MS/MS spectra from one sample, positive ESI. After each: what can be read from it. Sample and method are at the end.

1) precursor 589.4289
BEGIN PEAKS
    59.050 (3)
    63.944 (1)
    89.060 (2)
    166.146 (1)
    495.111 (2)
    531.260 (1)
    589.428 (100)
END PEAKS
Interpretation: Ion formula probably C30H62NaO9+. Another ion of the same compound would help confirm this. tR 31.0 min.

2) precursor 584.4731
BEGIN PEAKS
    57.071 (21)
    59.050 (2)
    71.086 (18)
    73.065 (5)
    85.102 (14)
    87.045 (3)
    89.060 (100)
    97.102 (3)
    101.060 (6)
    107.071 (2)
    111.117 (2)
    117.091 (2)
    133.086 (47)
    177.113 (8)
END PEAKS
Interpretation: [M+NH4]+ of C30H62O9; a weak lead is CCCCCCCCCCCCCCOCCOCCOCCOCCOCCOCCOCCOCCO or something close to it. (p = 0.60). tR 30.3 min.
Ranked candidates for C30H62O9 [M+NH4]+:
60% CCCCCCCCCCCCCCOCCOCCOCCOCCOCCOCCOCCOCCO
40% other
Fragment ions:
57.071 = C4H9+
71.086 = C5H11+
73.065 = C4H9O+
85.102 = C6H13+
89.060 = C4H9O2+
101.060 = C5H9O2+
133.086 = C6H13O3+
177.113 = C8H17O4+

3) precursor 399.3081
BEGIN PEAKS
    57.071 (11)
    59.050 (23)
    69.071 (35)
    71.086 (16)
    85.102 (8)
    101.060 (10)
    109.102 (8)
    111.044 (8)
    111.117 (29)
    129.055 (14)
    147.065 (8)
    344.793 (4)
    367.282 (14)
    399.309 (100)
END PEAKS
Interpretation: By mass alone: 147.065 C6H11O4+, 129.055 C6H9O3+, 111.117 C8H15+, 111.044 C6H7O2+, 109.102 C8H13+, 101.060 C5H9O2+, 85.102 C6H13+, 71.086 C5H11+, 69.071 C5H9+, 57.071 C4H9+. tR 30.4 min.

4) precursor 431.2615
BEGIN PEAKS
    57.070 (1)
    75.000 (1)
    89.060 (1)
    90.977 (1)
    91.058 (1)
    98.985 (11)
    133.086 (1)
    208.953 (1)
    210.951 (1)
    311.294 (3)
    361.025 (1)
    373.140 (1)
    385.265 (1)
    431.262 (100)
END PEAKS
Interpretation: Likely formula C20H40O8 ([M+Na]+, ion C20H40NaO8+). Another ion of the same compound would help confirm this. (p = 0.89). tR 30.3 min.
Fragment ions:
57.070 = C4H9+
89.060 = C4H9O2+
133.086 = C6H13O3+
431.262 = C20H40NaO8+ (precursor)

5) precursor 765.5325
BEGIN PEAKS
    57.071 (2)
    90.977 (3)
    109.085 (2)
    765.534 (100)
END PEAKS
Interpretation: The ion is C38H78NaO13+. Another ion of the same compound would help confirm this. tR 30.7 min.

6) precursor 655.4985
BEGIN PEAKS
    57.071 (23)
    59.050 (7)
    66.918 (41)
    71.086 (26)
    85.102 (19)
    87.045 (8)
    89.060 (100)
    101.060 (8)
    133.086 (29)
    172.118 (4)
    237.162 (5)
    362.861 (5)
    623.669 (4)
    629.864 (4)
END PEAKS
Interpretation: [M+H]+ of C34H70O11; a weak lead is CCCCCCCCCCCCCCOCCOCCOCCOCCOCCOCCOCCOCCOCCOCCO or something close to it. (p = 0.64). tR 30.5 min.
Ranked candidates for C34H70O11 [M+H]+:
64% CCCCCCCCCCCCCCOCCOCCOCCOCCOCCOCCOCCOCCOCCOCCO
36% other
Fragment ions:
57.071 = C4H9+
59.050 = C3H7O+
71.086 = C5H11+
85.102 = C6H13+
87.045 = C4H7O2+
89.060 = C4H9O2+
101.060 = C5H9O2+
133.086 = C6H13O3+

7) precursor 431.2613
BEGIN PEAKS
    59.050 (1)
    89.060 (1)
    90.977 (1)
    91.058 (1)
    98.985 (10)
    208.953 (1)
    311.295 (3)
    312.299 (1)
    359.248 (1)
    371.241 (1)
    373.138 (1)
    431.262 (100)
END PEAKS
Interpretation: Likely formula C20H40O8 ([M+Na]+, ion C20H40NaO8+). Likely class: Carboxylic acids and derivatives. Another ion of the same compound would help confirm this. (p = 0.89). tR 30.7 min.
Fragment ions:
59.050 = C3H7O+
89.060 = C4H9O2+
371.241 = C18H36NaO6+ loss of C2H4O2
431.262 = C20H40NaO8+ (precursor)

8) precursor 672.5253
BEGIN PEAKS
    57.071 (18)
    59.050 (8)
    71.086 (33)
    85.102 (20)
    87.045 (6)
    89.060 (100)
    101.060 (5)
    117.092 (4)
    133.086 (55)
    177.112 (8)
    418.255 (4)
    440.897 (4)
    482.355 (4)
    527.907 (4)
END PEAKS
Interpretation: [M+NH4]+ of C34H70O11; a weak lead is CCCCCCCCCCCCCCOCCOCCOCCOCCOCCOCCOCCOCCOCCOCCO or something close to it. Likely class: Organooxygen compounds. (p = 0.59). tR 30.7 min.
Ranked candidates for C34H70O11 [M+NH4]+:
59% CCCCCCCCCCCCCCOCCOCCOCCOCCOCCOCCOCCOCCOCCOCCO
41% other
Fragment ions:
57.071 = C4H9+
59.050 = C3H7O+
71.086 = C5H11+
85.102 = C6H13+
87.045 = C4H7O2+
89.060 = C4H9O2+
101.060 = C5H9O2+
133.086 = C6H13O3+
177.112 = C8H17O4+

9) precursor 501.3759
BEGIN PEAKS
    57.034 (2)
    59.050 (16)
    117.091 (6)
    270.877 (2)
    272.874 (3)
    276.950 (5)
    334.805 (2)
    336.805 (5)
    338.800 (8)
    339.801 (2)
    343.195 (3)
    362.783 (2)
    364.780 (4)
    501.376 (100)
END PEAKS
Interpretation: Ion formula probably C26H54NaO7+. Another ion of the same compound would help confirm this. tR 30.4 min.

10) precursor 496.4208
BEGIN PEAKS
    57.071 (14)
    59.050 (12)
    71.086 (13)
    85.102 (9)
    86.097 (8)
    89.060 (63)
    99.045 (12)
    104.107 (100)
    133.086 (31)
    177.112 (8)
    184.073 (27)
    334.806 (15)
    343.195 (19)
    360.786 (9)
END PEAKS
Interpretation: Ion formula probably C26H58NO7+. (p = 0.75). tR 30.6 min.
Fragment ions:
57.071 = C4H9+
59.050 = C3H7O+
71.086 = C5H11+
85.102 = C6H13+
99.045 = C5H7O2+

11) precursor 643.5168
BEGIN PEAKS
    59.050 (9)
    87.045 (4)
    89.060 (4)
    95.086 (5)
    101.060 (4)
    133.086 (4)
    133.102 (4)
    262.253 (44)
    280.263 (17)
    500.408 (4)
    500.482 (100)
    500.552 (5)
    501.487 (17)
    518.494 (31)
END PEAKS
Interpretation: The ion is C36H72N2O5P+. tR 30.3 min.

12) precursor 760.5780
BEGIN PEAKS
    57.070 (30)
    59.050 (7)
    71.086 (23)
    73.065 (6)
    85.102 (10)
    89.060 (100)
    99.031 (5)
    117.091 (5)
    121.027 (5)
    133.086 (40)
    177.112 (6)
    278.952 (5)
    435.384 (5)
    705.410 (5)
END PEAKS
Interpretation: [M+NH4]+ of C38H78O13; a weak lead is CCCCCCCCCCCCCCOCCOCCOCCOCCOCCOCCOCCOCCOCCOCCOCCOCCO or something close to it. Likely class: Organooxygen compounds. (p = 0.51). tR 30.8 min.
Ranked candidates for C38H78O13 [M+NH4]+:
51% CCCCCCCCCCCCCCOCCOCCOCCOCCOCCOCCOCCOCCOCCOCCOCCOCCO
49% other
Fragment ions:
57.070 = C4H9+
59.050 = C3H7O+
71.086 = C5H11+
73.065 = C4H9O+
85.102 = C6H13+
89.060 = C4H9O2+
117.091 = C6H13O2+
133.086 = C6H13O3+
177.112 = C8H17O4+

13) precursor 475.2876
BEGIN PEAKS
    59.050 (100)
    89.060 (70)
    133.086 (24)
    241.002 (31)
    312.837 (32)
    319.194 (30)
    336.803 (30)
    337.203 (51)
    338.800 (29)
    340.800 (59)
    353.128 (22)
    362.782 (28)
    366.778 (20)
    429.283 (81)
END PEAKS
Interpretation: Mass differences fit CH2O2 to 429.283. By mass alone: 133.086 C6H13O3+, 89.060 C4H9O2+. tR 30.7 min.

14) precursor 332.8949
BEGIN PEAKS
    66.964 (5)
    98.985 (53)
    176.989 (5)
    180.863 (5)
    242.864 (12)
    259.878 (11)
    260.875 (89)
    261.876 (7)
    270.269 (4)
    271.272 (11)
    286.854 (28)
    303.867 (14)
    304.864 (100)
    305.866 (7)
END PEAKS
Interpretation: Likely inorganic or metal-containing ion. (p = 0.80). tR 30.9 min.

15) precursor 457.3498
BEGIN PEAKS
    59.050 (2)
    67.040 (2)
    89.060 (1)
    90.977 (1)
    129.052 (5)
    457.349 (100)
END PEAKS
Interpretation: [M+Na]+ of C24H50O6; a weak lead is CCCCCCCCCCCCCCOCCOCCOCCOCCOCCO or something close to it. Another ion of the same compound would help confirm this. (p = 0.51). tR 30.6 min.
Fragment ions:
59.050 = C3H7O+
129.052 = C4H10NaO3+
457.349 = C24H50NaO6+ (precursor)

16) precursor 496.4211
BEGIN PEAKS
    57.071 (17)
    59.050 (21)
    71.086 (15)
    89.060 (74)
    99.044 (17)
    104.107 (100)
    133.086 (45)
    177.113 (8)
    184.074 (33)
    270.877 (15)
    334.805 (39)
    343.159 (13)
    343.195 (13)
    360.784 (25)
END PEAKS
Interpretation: By mass alone: 133.086 C6H13O3+, 104.107 C5H14NO+, 99.044 C5H7O2+, 89.060 C4H9O2+, 71.086 C5H11+, 59.050 C3H7O+, 57.071 C4H9+. tR 30.9 min.

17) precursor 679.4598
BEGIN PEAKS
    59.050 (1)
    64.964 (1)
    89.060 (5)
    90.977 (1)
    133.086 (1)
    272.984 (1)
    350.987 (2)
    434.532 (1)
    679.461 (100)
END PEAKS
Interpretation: Likely PPG (11), CC(O)COC(C)COC(C)COC(C)COC(C)COC(C)COC(C)COC(C)COC(C)COC(C)COC(C)CO (C33H68O12, [M+Na]+). Another ion of the same compound would help confirm this. (p = 0.85). tR 30.4 min.
Fragment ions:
59.050 = C3H7O+
89.060 = C4H9O2+ (piece *COC(C)CO)
133.086 = C6H13O3+
679.461 = C33H68NaO12+ (precursor)

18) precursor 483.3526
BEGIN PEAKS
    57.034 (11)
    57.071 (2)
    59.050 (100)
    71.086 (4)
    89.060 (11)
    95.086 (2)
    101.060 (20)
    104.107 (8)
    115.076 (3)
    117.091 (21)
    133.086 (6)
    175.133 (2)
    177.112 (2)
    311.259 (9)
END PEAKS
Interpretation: Likely PPG (8), CC(O)COC(C)COC(C)COC(C)COC(C)COC(C)COC(C)COC(C)CO or a close isomer (C24H50O9, [M+H]+). (p = 0.81). tR 30.4 min.
Ranked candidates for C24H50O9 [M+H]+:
21% PPG (8), CC(O)COC(C)COC(C)COC(C)COC(C)COC(C)COC(C)COC(C)CO
13% CC(O)COC(C)COC(C)COC(C)COCC(C)OCC(C)OCC(C)OCC(C)O
66% other
Fragment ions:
57.034 = C3H5O+
59.050 = C3H7O+
89.060 = C4H9O2+
101.060 = C5H9O2+
117.091 = C6H13O2+
133.086 = C6H13O3+

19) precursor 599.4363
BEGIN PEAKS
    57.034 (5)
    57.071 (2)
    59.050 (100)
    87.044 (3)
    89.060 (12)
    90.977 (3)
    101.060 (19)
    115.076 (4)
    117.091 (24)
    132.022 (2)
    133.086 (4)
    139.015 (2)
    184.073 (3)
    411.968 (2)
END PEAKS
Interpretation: [M+H]+ of C30H62O11; a weak lead is CC(O)COC(C)COC(C)COC(C)COC(C)COCC(C)OCC(C)OCC(C)OCC(C)OCC(C)O or something close to it. (p = 0.52). tR 30.3 min.
Ranked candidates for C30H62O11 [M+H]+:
30% PPG (10), CC(O)COC(C)COC(C)COC(C)COC(C)COC(C)COC(C)COC(C)COC(C)COC(C)CO
13% CC(O)COC(C)COC(C)COC(C)COC(C)COCC(C)OCC(C)OCC(C)OCC(C)OCC(C)O
57% other
Fragment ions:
57.034 = C3H5O+
59.050 = C3H7O+
89.060 = C4H9O2+
101.060 = C5H9O2+
115.076 = C6H11O2+
117.091 = C6H13O2+
133.086 = C6H13O3+

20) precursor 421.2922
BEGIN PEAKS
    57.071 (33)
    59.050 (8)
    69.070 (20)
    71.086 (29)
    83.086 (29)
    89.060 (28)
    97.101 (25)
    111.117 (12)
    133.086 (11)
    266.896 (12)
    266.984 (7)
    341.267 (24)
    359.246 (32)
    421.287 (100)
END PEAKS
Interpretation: By mass alone: 133.086 C6H13O3+, 111.117 C8H15+, 97.101 C7H13+, 89.060 C4H9O2+, 83.086 C6H11+, 71.086 C5H11+, 69.070 C5H9+, 59.050 C3H7O+. tR 30.5 min.

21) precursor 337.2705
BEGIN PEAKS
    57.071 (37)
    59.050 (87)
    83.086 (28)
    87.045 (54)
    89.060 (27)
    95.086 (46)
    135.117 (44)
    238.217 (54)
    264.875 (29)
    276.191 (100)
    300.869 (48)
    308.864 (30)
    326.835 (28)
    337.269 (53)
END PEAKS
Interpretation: By mass alone: 135.117 C10H15+, 95.086 C7H11+, 89.060 C4H9O2+, 87.045 C4H7O2+, 83.086 C6H11+. tR 31.0 min.

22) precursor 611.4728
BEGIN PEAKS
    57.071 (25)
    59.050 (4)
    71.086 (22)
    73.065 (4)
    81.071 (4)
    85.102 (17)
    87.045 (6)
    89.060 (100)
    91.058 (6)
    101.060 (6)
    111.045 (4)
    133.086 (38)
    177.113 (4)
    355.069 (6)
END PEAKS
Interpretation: [M+H]+ of C32H66O10; a weak lead is CCCCCCCCCCCCCCOCCOCCOCCOCCOCCOCCOCCOCCOCCO or something close to it. (p = 0.55). tR 30.5 min.
Ranked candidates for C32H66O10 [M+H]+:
55% CCCCCCCCCCCCCCOCCOCCOCCOCCOCCOCCOCCOCCOCCO
45% other
Fragment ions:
57.071 = C4H9+
59.050 = C3H7O+
71.086 = C5H11+
73.065 = C4H9O+
81.071 = C6H9+
85.102 = C6H13+
87.045 = C4H7O2+
89.060 = C4H9O2+
101.060 = C5H9O2+
133.086 = C6H13O3+
177.113 = C8H17O4+

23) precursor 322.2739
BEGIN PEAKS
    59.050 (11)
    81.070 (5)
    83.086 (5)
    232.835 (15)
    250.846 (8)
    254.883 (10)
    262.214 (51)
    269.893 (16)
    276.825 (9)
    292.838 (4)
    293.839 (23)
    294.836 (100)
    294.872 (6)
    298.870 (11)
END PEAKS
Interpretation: Likely formula C20H32O2 ([M+NH4]+, ion C20H36NO2+). Some main peaks are unassigned, so the spectrum may be mixed. tR 30.4 min.

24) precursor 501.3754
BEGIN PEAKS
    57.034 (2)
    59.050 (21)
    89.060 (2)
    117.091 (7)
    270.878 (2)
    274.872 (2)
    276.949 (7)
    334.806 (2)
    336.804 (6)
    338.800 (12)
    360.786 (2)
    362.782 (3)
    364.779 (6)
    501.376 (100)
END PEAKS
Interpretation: By mass alone: 117.091 C6H13O2+, 89.060 C4H9O2+, 57.034 C3H5O+. tR 30.8 min.

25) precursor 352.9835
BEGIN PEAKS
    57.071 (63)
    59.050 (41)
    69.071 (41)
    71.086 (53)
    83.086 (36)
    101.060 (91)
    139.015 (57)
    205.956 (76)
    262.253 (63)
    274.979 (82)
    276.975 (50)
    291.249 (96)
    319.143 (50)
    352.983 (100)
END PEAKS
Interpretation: By mass alone: 101.060 C5H9O2+, 83.086 C6H11+, 71.086 C5H11+, 69.071 C5H9+. tR 30.8 min.

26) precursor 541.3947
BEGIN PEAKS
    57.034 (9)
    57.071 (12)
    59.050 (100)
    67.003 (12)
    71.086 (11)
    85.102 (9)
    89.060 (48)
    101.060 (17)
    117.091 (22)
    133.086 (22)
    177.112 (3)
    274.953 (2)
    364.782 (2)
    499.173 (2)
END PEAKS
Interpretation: Likely PPG (9), CC(O)COC(C)COC(C)COC(C)COC(C)COC(C)COC(C)COC(C)COC(C)CO or a close isomer (C27H56O10, [M+H]+). (p = 0.76). tR 30.4 min.
Ranked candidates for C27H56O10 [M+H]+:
49% PPG (9), CC(O)COC(C)COC(C)COC(C)COC(C)COC(C)COC(C)COC(C)COC(C)CO
51% other
Fragment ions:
57.034 = C3H5O+
57.071 = C4H9+
59.050 = C3H7O+
67.003 = H3O4+
71.086 = C5H11+
85.102 = C6H13+
89.060 = C4H9O2+
101.060 = C5H9O2+
117.091 = C6H13O2+
133.086 = C6H13O3+

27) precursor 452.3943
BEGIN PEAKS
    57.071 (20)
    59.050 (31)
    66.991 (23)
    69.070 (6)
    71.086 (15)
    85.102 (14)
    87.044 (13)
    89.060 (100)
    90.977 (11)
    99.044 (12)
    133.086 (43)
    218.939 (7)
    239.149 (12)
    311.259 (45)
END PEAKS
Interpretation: Likely formula C24H50O6 ([M+NH4]+, ion C24H54NO6+). (p = 0.82). tR 30.5 min.
Ranked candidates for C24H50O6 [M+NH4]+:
43% CCCCCCCCCCCCCCOCCOCCOCCOCCOCCO
57% other
Fragment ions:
57.071 = C4H9+
59.050 = C3H7O+
69.070 = C5H9+
71.086 = C5H11+
85.102 = C6H13+
87.044 = C4H7O2+
99.044 = C5H7O2+

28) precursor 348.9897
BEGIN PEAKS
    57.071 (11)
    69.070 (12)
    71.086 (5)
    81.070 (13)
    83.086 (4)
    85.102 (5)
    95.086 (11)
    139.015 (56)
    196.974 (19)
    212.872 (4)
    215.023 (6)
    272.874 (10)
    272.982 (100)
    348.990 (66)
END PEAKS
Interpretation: The ion is C9H18Cl3NaO4P+. tR 30.8 min.

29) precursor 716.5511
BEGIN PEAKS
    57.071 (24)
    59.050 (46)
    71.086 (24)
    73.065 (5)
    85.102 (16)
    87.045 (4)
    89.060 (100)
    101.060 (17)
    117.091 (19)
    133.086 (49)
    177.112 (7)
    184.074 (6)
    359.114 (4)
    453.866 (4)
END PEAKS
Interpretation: [M+NH4]+ of C36H74O12; a weak lead is CCCCCCCCCCCCCCOCCOCCOCCOCCOCCOCCOCCOCCOCCOCCOCCO or something close to it. (p = 0.55). tR 30.7 min.
Ranked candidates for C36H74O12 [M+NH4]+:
55% CCCCCCCCCCCCCCOCCOCCOCCOCCOCCOCCOCCOCCOCCOCCOCCO
45% other
Fragment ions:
57.071 = C4H9+
59.050 = C3H7O+
71.086 = C5H11+
73.065 = C4H9O+
85.102 = C6H13+
87.045 = C4H7O2+
89.060 = C4H9O2+
101.060 = C5H9O2+
117.091 = C6H13O2+
133.086 = C6H13O3+

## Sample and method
Organism: Vulcanidas insolatus
Mass spectrometer: Q Exactive
Preparation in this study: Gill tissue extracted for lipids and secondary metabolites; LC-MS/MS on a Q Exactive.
Material: gill tissue
Title: Bathymodiolus comp
